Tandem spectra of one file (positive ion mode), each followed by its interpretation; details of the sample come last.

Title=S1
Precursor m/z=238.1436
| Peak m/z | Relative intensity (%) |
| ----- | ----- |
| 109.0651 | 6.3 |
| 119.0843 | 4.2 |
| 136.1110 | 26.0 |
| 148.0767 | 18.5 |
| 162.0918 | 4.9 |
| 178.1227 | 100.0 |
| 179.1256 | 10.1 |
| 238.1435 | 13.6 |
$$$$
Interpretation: Ion C13H20NO3+, likely [M+H]+ of C13H19NO3; structure open. A better scan would help confirm this. Retention 329 s.

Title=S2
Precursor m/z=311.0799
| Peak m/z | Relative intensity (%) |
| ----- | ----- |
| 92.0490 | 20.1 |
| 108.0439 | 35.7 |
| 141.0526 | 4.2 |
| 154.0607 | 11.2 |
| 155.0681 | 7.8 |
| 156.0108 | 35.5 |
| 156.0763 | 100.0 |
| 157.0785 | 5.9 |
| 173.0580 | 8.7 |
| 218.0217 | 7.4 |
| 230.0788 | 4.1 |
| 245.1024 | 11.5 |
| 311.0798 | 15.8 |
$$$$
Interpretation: Likely Sulfadimethoxine, COc1cc(NS(=O)(=O)c2ccc(N)cc2)nc(OC)n1 (C12H14N4O4S, [M+H]+). Retention 263 s.
Possible structures for C12H14N4O4S [M+H]+ (probability): Sulfadimethoxine, COc1cc(NS(=O)(=O)c2ccc(N)cc2)nc(OC)n1 79% | sulphamoprine, COc1cc(OC)nc(NS(=O)(=O)c2ccc(N)cc2)n1 9% | Sulfadoxine, COc1ncnc(NS(=O)(=O)c2ccc(N)cc2)c1OC 5% | none of these 7%

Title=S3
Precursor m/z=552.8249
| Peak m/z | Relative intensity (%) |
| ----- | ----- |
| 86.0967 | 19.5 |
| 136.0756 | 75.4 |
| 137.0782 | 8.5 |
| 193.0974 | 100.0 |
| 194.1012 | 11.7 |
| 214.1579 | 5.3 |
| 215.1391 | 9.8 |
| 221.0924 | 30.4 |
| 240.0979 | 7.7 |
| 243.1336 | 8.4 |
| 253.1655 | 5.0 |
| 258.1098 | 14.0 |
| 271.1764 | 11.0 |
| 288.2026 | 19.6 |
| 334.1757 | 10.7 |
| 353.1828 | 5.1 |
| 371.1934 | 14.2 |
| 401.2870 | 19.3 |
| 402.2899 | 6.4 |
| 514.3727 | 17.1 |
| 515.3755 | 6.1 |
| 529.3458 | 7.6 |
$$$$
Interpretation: Low-mass fragments fit 136.0756 C8H10NO+, 86.0967 C5H12N+. Retention 284 s.

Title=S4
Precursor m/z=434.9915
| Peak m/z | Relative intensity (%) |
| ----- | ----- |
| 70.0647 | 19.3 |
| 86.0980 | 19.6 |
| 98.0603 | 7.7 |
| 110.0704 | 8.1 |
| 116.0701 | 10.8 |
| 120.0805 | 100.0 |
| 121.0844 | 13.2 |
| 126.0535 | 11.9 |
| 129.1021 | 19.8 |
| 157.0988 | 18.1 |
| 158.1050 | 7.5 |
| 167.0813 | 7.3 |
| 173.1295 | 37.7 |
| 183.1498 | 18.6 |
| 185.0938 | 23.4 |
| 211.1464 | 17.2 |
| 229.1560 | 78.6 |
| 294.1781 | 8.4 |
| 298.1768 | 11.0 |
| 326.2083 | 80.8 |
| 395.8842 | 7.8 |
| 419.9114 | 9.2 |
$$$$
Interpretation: Low-mass fragments fit 129.1021 C6H13N2O+, 120.0805 C8H10N+, 70.0647 C4H8N+. Retention 227 s.

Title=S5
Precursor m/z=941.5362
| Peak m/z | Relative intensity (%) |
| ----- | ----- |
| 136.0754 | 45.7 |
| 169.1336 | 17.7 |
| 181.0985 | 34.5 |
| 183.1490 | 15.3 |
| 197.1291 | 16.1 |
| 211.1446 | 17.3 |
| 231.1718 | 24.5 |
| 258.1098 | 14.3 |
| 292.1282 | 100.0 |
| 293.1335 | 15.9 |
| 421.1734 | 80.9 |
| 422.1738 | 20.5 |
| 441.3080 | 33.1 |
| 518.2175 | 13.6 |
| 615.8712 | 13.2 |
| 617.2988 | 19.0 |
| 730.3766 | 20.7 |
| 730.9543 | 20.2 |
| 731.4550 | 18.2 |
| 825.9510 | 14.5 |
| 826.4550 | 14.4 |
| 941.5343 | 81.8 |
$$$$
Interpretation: Low-mass fragments fit 169.1336 C9H17N2O+, 136.0754 C8H10NO+. Retention 294 s.

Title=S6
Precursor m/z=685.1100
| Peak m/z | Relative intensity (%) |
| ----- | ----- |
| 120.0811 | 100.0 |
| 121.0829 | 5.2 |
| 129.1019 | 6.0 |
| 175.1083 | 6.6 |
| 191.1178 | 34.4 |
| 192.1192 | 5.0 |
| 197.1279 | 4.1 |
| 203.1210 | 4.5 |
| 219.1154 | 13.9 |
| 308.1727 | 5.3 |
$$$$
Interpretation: Low-mass fragments fit 129.1019 C6H13N2O+, 120.0811 C8H10N+. Retention 242 s.

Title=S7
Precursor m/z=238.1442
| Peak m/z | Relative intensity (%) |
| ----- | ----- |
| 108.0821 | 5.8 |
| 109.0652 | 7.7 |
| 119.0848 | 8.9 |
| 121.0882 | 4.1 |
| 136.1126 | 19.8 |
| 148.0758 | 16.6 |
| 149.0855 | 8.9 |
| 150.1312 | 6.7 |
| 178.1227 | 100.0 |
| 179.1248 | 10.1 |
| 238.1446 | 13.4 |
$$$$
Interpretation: Ion C13H20NO3+, likely [M+H]+ of C13H19NO3; structure open. Retention 331 s.

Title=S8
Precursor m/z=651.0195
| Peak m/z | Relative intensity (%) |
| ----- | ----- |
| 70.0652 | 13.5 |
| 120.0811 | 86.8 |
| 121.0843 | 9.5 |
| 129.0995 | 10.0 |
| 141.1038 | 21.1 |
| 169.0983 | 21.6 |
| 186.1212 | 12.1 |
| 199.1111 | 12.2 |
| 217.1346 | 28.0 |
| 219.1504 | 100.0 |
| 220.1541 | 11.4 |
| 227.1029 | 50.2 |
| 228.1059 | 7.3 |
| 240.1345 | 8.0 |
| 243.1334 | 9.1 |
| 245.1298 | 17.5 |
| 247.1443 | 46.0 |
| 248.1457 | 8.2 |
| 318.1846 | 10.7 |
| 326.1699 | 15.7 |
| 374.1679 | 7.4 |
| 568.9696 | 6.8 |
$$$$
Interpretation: Low-mass fragments fit 120.0811 C8H10N+, 70.0652 C4H8N+. Retention 270 s.

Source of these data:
Source given for the study: food metagenome
Instrument: maXis
Preparation in this study: Standard ethanol extraction of food; C18 reversed-phase UHPLC, Bruker maXis Impact, positive polarity LC-MS/MS.
Material: Bagel
Extract: ethanol
Method: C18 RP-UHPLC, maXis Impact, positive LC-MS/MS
Data set: GFOP - Food - Plate13 complex
Tags: Global FoodOmics, GFOP, food, complex foods, metabolome, microbiome
